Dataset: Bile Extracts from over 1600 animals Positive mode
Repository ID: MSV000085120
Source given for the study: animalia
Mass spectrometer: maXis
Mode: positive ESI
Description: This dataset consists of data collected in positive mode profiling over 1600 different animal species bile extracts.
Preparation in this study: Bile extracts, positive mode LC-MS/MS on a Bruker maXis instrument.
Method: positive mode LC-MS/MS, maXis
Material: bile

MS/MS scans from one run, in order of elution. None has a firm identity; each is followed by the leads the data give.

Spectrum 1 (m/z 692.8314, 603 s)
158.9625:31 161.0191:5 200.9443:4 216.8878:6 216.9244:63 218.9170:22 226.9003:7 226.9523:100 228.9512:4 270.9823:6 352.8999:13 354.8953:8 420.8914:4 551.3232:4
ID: Likely inorganic or metal-containing ion. Confidence 0.80.

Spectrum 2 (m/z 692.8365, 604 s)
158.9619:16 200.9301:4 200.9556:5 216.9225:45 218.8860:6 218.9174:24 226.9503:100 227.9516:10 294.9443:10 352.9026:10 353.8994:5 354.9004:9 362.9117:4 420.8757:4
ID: Likely inorganic or metal-containing ion. Confidence 0.80.

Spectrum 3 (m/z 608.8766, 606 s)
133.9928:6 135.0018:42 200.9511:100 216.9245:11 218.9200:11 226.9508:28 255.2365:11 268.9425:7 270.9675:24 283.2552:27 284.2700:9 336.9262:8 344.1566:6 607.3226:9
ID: Likely inorganic or metal-containing ion. Confidence 0.80.

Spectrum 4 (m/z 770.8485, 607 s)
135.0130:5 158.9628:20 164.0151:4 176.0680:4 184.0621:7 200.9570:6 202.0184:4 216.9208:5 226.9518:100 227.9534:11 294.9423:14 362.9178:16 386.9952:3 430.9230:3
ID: Likely salt cluster ion: C11H7O18F6Na10+. Confidence 0.90.

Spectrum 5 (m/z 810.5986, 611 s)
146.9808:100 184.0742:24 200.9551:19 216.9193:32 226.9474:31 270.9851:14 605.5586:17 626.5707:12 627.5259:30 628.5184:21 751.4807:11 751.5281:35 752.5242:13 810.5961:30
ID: Fragment formulas: 752.5242 C42H75NO8P+, 751.5281 C43H76O8P+, 605.5586 C36H78O4P+, 184.0742 C12H10NO+. Ion formula C46H85NO8P+; adduct and structure open.

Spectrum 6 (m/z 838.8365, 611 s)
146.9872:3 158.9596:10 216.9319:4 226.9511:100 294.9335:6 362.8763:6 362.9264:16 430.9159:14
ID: Likely salt cluster ion: C12H8O20F6Na11+. Confidence 0.89.

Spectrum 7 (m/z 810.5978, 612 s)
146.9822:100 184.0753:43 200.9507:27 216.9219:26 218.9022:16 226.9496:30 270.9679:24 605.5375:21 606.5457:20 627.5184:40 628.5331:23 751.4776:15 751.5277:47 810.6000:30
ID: Ion formula probably C46H85NO8P+.

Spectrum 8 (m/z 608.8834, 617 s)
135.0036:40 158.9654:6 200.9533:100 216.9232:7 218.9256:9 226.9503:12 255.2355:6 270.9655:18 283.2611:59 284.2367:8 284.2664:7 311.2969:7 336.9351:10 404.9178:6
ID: Likely inorganic or metal-containing ion. This scan alone may not settle the call. Confidence 0.78.

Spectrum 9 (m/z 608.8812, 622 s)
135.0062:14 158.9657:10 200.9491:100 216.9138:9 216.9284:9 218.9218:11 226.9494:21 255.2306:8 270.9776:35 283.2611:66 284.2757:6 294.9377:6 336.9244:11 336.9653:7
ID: Likely inorganic or metal-containing ion. This scan alone may not settle the call. Confidence 0.78.

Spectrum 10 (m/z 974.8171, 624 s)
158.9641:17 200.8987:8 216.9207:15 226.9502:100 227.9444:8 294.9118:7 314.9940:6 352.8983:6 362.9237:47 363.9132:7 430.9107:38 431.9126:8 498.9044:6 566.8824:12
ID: Likely salt cluster ion: C14H14O28Na15+. Confidence 0.65.

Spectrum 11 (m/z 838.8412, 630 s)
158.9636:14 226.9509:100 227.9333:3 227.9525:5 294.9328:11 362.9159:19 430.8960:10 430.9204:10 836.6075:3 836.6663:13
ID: Likely salt cluster ion: C12H12O24Na13+. This scan alone may not settle the call. Confidence 0.68.

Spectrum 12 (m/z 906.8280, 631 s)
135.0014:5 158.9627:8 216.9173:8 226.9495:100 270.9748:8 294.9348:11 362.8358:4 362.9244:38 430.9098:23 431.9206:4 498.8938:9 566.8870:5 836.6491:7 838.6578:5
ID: Likely salt cluster ion: C13H13O26Na14+. This scan alone may not settle the call. Confidence 0.88.

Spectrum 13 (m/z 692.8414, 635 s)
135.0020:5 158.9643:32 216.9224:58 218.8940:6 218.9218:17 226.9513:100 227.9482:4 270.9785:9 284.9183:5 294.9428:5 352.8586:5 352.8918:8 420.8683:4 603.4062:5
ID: Likely inorganic or metal-containing ion. Confidence 0.80.

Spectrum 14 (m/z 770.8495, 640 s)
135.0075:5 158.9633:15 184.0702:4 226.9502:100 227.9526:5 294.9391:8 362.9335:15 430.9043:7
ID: Likely salt cluster ion: C11H7O18F6Na10+. Confidence 0.90.

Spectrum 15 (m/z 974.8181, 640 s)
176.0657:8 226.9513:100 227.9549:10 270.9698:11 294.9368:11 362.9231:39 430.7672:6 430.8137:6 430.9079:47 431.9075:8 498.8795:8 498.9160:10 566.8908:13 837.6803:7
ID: Ion formula probably C63H108NO6+. This scan alone may not settle the call. Some main peaks are unassigned, so the spectrum may be mixed.

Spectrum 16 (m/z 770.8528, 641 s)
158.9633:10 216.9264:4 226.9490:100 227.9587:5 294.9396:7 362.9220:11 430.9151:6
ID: Likely salt cluster ion: C11H7O18F6Na10+. This scan alone may not settle the call. Confidence 0.88.

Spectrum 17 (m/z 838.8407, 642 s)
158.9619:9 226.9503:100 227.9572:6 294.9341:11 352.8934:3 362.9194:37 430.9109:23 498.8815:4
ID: Likely salt cluster ion: C12H8O20F6Na11+. Confidence 0.89.

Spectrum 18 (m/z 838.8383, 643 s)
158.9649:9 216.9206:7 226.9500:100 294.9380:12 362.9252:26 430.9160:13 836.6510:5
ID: Likely salt cluster ion: C12H8O20F6Na11+. Confidence 0.89.

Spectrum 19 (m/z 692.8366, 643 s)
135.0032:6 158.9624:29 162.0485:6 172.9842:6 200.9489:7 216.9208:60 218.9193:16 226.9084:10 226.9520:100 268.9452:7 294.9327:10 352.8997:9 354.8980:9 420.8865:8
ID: Likely inorganic or metal-containing ion. Confidence 0.80.

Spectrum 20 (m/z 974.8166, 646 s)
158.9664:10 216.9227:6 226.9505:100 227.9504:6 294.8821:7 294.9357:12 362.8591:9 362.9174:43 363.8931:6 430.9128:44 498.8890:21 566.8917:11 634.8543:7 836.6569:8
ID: Ion formula probably C63H108NO6+. Some main peaks are unassigned, so the spectrum may be mixed.

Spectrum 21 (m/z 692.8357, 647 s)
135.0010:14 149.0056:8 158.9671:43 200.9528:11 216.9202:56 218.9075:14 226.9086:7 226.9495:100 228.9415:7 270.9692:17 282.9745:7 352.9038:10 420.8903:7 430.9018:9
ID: Likely inorganic or metal-containing ion. Confidence 0.80.

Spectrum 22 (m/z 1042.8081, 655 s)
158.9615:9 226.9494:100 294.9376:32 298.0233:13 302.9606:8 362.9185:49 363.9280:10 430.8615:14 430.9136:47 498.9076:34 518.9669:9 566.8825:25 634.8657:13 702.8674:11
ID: Likely salt cluster ion: C15H11O26F6Na14+. Confidence 0.94.

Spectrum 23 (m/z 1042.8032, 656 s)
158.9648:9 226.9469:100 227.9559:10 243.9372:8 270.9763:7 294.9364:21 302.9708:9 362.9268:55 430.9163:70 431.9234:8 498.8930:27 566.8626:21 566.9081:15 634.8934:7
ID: Likely salt cluster ion: C15H13O28F3Na15+. Confidence 0.70.

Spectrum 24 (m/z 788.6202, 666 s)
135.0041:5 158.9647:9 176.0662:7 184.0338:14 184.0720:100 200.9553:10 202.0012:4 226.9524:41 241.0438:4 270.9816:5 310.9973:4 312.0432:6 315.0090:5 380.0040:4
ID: C44H87NO8P+; most likely C44H86NO8P as [M+H]+. No structure assigned. Likely class: Glycerophospholipids. This scan alone may not settle the call. Confidence 0.83.

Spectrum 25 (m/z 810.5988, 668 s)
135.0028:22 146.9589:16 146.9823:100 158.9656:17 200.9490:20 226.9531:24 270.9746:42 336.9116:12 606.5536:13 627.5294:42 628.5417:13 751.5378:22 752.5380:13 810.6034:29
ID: Fragments: 627.5294 C41H71O4+, 606.5536 C35H77NO4P+. Ion formula probably C46H85NO8P+. Some main peaks are unassigned, so the spectrum may be mixed.

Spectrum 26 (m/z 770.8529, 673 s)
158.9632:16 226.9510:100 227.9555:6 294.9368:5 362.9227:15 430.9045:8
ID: Likely salt cluster ion: C11H7O18F6Na10+. This scan alone may not settle the call. Confidence 0.88.

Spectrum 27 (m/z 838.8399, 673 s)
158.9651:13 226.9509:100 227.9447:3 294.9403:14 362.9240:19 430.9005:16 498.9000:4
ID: Likely salt cluster ion: C12H8O20F6Na11+. Confidence 0.89.

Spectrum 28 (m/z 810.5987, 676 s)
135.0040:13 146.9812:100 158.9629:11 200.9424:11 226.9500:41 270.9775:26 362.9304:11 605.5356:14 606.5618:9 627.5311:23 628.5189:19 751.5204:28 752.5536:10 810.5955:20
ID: Fragments: 752.5536 C43H79NO7P+, 751.5204 C43H76O8P+, 627.5311 C41H71O4+. Ion formula probably C46H85NO8P+.

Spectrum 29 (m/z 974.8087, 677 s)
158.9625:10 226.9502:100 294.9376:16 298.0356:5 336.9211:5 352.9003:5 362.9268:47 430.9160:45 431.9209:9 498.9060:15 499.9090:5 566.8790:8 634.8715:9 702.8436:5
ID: Ion formula probably C63H108NO6+. This scan alone may not settle the call. Some main peaks are unassigned, so the spectrum may be mixed.
